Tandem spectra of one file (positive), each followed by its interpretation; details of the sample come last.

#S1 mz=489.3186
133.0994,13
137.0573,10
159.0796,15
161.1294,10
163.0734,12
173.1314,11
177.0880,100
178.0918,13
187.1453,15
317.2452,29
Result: Best ion formula, uncertain: C29H45O6+. A better scan would help confirm this. Much of the strong signal is not assigned to this ion. RT = 4.8 min

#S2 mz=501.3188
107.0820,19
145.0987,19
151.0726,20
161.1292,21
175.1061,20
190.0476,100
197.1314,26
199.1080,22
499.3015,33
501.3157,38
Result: Composition C30H45O6+; not identified further. A better scan would help confirm this. Much of the strong signal is not assigned to this ion. RT = 4.8 min

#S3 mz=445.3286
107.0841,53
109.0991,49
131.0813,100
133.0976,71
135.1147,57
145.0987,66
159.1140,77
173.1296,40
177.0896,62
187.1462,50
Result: Composition C28H45O4+; not identified further. A better scan would help confirm this. Much of the strong signal is not assigned to this ion. RT = 4.9 min

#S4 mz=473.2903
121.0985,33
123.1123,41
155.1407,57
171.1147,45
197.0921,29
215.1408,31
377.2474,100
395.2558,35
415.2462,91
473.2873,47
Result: Best ion formula, uncertain: C28H41O6+. Much of the strong signal is not assigned to this ion. RT = 4.9 min

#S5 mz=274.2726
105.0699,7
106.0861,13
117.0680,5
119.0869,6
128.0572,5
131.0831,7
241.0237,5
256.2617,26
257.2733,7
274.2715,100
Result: Losses from the precursor: H2O to 256.2617. Small ions: 106.0861 C4H12NO2+. RT = 5.0 min

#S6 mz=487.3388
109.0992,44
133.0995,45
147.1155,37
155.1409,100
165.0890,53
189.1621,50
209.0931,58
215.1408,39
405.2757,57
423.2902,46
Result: Best ion formula, uncertain: C30H47O5+. A better scan would help confirm this. Much of the strong signal is not assigned to this ion. RT = 5.1 min

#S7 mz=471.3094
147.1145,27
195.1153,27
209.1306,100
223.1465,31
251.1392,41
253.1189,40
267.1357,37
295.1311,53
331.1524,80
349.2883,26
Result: Composition C29H43O5+; not identified further. A better scan would help confirm this. Much of the strong signal is not assigned to this ion. RT = 5.1 min

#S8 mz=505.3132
133.0987,12
145.0988,9
161.1332,11 [C12H17+]
175.1441,12
201.0978,17
485.2934,10
487.3018,37 [C27H44NaO6+]
488.3010,13
503.3091,20
505.3117,100
Result: Best ion formula, uncertain: C27H46NaO7+. Class: Steroids and steroid derivatives. Confidence 0.83. RT = 5.2 min

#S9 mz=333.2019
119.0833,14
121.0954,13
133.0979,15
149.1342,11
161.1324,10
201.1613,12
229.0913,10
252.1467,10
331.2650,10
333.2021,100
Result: Best ion formula, uncertain: C18H30NaO4+. A better scan would help confirm this. RT = 5.2 min

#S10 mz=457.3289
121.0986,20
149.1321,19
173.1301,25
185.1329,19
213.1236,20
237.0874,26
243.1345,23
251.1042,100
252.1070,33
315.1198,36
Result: Best ion formula, uncertain: C29H45O4+. A better scan would help confirm this. Much of the strong signal is not assigned to this ion. RT = 5.3 min

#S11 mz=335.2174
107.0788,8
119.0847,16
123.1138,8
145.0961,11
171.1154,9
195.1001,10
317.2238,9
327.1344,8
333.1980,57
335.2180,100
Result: Best ion formula, uncertain: C18H32NaO4+. A better scan would help confirm this. RT = 5.3 min

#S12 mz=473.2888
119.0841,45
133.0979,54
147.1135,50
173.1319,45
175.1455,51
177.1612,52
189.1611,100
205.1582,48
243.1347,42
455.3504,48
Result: Best ion formula, uncertain: C28H41O6+. A better scan would help confirm this. Much of the strong signal is not assigned to this ion. RT = 5.3 min

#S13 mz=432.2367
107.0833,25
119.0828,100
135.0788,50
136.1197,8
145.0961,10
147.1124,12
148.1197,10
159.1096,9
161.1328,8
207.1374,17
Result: Composition C24H34NO6+; not identified further. A better scan would help confirm this. Much of the strong signal is not assigned to this ion. RT = 5.4 min

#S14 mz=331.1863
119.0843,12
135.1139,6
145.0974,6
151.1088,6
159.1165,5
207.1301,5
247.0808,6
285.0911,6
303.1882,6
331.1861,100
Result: Best ion formula, uncertain: C18H28NaO4+. A better scan would help confirm this. RT = 5.4 min

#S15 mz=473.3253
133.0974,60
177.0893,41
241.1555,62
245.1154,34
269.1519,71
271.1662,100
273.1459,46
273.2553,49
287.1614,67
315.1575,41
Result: Composition C29H45O5+; not identified further. A better scan would help confirm this. Much of the strong signal is not assigned to this ion. RT = 5.5 min

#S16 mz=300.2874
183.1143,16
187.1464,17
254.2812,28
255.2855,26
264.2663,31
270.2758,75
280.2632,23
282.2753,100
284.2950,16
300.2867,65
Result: Losses from the precursor: 2 H2O to 264.2663, CH2O2 to 254.2812. RT = 5.5 min

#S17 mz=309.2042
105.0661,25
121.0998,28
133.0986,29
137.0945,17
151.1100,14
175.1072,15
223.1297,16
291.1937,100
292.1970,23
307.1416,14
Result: Best ion formula, uncertain: C18H29O4+. A better scan would help confirm this. Much of the strong signal is not assigned to this ion. RT = 5.6 min

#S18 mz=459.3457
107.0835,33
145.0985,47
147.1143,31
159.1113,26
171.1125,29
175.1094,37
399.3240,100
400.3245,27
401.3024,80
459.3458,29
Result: Composition C29H47O4+; not identified further. A better scan would help confirm this. Much of the strong signal is not assigned to this ion. RT = 5.6 min

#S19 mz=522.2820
99.0789,6
105.0688,8
109.0980,14
121.0974,7
135.1116,6
173.0193,7
173.1307,6
175.1463,10
337.2722,100 [C21H37O3+]
338.2747,23
Result: Best ion formula, uncertain: C24H45NO9P+. Class: Glycerophospholipids. Confidence 0.67. RT = 5.6 min

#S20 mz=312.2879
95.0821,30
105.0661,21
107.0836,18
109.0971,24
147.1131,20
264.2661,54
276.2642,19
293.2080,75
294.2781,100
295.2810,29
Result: A weak lead: SPB 19:2;O2, C19H37NO2, [M+H]+. Much of the strong signal is not assigned to this ion. RT = 5.7 min

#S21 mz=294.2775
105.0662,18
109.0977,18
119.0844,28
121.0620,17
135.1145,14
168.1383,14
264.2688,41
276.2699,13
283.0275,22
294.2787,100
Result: Best ion formula, uncertain: C19H36NO+. A better scan would help confirm this. RT = 5.7 min

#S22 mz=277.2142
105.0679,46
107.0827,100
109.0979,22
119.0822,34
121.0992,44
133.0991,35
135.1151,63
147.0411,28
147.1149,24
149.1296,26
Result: Best ion formula, uncertain: C18H29O2+. A better scan would help confirm this. Much of the strong signal is not assigned to this ion. RT = 5.8 min

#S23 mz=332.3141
266.2837,19 [C18H36N+]
268.2966,18
278.2809,30
284.2962,35
285.2921,12
296.2952,100 [C19H38NO+]
297.2951,23
314.3057,43 [C19H40NO2+]
315.3073,13
332.3097,13
Result: C19H42NO3+; most likely C19H41NO3 as [M+H]+. No structure assigned. A better scan would help confirm this. Confidence 0.73. RT = 5.8 min

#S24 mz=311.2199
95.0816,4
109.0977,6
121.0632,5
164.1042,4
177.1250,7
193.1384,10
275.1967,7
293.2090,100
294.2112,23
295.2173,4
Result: Composition C18H31O4+; not identified further. A better scan would help confirm this. RT = 5.9 min

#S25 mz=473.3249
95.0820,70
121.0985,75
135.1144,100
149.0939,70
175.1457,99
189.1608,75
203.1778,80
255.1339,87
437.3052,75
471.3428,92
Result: Best ion formula, uncertain: C29H45O5+. Much of the strong signal is not assigned to this ion. RT = 5.9 min

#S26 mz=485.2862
95.0826,11
109.0991,10
187.1430,7
190.0474,10
215.1796,6 [C16H23+]
239.2336,6
257.2470,13 [C16H33O2+]
313.2736,100 [C19H37O3+]
314.2766,25
483.3521,7
Result: Likely the lipid LPG 16:0 (C22H45O9P, [M+H]+). Confidence 0.75. RT = 6.0 min

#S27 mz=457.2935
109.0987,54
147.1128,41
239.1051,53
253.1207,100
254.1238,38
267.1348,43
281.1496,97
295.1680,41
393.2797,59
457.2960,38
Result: Composition C28H41O5+; not identified further. A better scan would help confirm this. Much of the strong signal is not assigned to this ion. RT = 6.0 min

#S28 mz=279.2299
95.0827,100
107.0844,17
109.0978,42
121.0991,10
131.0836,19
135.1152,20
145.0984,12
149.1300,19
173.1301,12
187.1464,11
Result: Composition C18H31O2+; not identified further. A better scan would help confirm this. Much of the strong signal is not assigned to this ion. RT = 6.1 min

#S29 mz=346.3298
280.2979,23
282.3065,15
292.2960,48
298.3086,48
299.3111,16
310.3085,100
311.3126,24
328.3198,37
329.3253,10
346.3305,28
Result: Composition C20H44NO3+; not identified further. A better scan would help confirm this. RT = 6.1 min

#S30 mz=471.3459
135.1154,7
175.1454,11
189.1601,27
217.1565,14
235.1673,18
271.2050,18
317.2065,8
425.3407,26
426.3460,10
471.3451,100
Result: Composition C30H47O4+; not identified further. A better scan would help confirm this. RT = 6.2 min

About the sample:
Species: Atta texana
MS platform: maXis
This injection: material: fungus garden; extract: dichloromethane-methanol (2:1); method: C18 reversed phase LC, maXis Q-TOF, ESI positive; setting: fungus garden layer A
Project: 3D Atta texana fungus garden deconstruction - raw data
